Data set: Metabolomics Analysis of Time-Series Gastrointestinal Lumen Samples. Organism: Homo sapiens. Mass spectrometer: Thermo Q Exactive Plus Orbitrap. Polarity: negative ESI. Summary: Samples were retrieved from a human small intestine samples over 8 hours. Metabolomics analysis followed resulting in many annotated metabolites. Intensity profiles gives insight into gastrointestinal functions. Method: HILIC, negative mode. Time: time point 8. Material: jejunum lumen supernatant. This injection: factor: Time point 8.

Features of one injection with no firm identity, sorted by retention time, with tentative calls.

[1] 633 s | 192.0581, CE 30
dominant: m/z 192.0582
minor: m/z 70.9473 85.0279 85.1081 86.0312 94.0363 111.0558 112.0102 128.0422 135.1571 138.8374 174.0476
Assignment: Precursor loses H2O to 174.0476, CH2O2 + H2O to 128.0422. The ion is C7H11O6-. The selected precursor is its M+1 isotope peak.

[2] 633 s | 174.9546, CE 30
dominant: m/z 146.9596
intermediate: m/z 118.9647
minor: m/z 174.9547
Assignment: Likely calcium adduct ion: CaC3H3O6-. This scan alone may not settle the call.

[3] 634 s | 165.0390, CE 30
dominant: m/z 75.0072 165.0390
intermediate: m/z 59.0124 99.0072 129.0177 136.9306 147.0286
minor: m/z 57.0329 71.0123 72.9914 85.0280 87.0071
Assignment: Precursor loses 2 H2O to 129.0177. Fragments: 129.0177 C5H5O4-, 99.0072 C4H3O3-, 75.0072 C2H3O3-, 59.0124 C2H3O2-. [M-H]- of C5H10O6, probably Xylonic acid, O=C(O)C(O)C(O)C(O)CO.
Structure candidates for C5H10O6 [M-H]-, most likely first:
  Xylonic acid, O=C(O)C(O)C(O)C(O)CO: 0.80
  none of these: 0.20

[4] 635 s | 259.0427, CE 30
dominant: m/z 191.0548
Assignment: [M-H+HCOONa]- of C7H12O6, probably Quinic acid, O=C(O)C1(O)CC(O)C(O)C(O)C1. This ion alone may not settle the call.

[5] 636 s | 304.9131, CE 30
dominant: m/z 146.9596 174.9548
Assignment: Likely inorganic or metal-containing ion. This scan alone may not settle the call.

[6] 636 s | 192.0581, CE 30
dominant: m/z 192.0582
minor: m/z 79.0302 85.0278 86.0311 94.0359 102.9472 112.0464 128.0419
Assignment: Precursor loses CH2O2 + H2O to 128.0419. Ion formula probably C7H11O6-. The selected precursor is its M+1 isotope peak.

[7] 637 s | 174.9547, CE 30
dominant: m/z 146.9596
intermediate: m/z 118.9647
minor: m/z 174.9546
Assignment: Likely calcium adduct ion: CaC3H3O6-.

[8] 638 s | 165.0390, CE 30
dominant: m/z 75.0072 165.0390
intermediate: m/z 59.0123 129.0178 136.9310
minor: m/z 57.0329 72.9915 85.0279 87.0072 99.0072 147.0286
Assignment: Precursor loses 2 H2O to 129.0178. [M-H]- of C5H10O6, probably Xylonic acid, O=C(O)C(O)C(O)C(O)CO. Likely class: Organooxygen compounds.
Structure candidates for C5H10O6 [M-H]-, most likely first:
  Xylonic acid, O=C(O)C(O)C(O)C(O)CO: 0.80
  none of these: 0.20

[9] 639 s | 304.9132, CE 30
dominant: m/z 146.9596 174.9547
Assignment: Likely inorganic or metal-containing ion.

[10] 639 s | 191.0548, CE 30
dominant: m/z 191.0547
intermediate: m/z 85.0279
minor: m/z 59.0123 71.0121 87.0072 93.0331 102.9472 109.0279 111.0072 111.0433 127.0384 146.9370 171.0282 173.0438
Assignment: Precursor loses H2O to 173.0438, CH2O2 + H2O to 127.0384, C5H8O4 to 59.0123. Assigned ions: 127.0384 C6H7O3-, 87.0072 C3H3O3-, 85.0279 C4H5O2-. [M-H]- of C7H12O6, probably Quinic acid, O=C(O)C1(O)CC(O)C(O)C(O)C1.
Structure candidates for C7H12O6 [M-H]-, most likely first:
  Quinic acid, O=C(O)C1(O)CC(O)C(O)C(O)C1: 0.88
  none of these: 0.12

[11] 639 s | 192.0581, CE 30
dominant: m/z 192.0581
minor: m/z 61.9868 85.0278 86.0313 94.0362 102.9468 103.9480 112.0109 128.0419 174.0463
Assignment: Precursor loses H2O to 174.0463, CH2O2 + H2O to 128.0419. The ion is C7H11O6-. The selected precursor is its M+1 isotope peak.

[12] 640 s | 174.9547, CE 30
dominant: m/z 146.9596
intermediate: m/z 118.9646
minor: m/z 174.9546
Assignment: Likely calcium adduct ion: CaC3H3O6-.

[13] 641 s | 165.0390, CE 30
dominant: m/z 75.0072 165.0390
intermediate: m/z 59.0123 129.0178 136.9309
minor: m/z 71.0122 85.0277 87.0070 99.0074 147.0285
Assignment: Precursor loses 2 H2O to 129.0178. Assigned ions: 129.0178 C5H5O4-, 75.0072 C2H3O3-, 59.0123 C2H3O2-. [M-H]- of C5H10O6, probably Xylonic acid, O=C(O)C(O)C(O)C(O)CO.
Structure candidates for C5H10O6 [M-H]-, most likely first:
  Xylonic acid, O=C(O)C(O)C(O)C(O)CO: 0.80
  none of these: 0.20

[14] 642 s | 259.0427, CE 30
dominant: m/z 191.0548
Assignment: [M-H+HCOONa]- of C7H12O6, probably Quinic acid, O=C(O)C1(O)CC(O)C(O)C(O)C1. Likely class: Organooxygen compounds. This ion alone may not settle the call.

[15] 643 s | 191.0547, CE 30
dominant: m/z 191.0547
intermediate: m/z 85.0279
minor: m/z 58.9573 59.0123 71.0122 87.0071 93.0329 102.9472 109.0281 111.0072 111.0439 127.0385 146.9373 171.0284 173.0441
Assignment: Precursor loses H2O to 173.0441, CH2O2 + H2O to 127.0385, C5H8O4 to 59.0123. [M-H]- of C7H12O6, probably Quinic acid, O=C(O)C1(O)CC(O)C(O)C(O)C1.
Structure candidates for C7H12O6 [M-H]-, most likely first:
  Quinic acid, O=C(O)C1(O)CC(O)C(O)C(O)C1: 0.89
  none of these: 0.11

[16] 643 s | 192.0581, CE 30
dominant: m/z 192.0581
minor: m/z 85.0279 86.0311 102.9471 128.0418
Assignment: Precursor loses CH2O2 + H2O to 128.0418. The ion is C7H11O6-. The selected precursor is its M+1 isotope peak.

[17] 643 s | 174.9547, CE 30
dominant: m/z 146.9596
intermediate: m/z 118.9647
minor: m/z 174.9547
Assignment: Likely calcium adduct ion: CaC3H3O6-. This scan alone may not settle the call.

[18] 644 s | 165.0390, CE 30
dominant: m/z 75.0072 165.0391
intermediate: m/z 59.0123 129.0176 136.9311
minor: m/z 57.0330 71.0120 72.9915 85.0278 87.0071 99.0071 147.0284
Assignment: Precursor loses 2 H2O to 129.0176. [M-H]- of C5H10O6, probably Xylonic acid, O=C(O)C(O)C(O)C(O)CO. Likely class: Organooxygen compounds.
Structure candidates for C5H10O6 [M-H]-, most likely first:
  Xylonic acid, O=C(O)C(O)C(O)C(O)CO: 0.80
  none of these: 0.20

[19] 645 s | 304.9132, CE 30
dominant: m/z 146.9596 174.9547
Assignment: Likely inorganic or metal-containing ion. This scan alone may not settle the call.
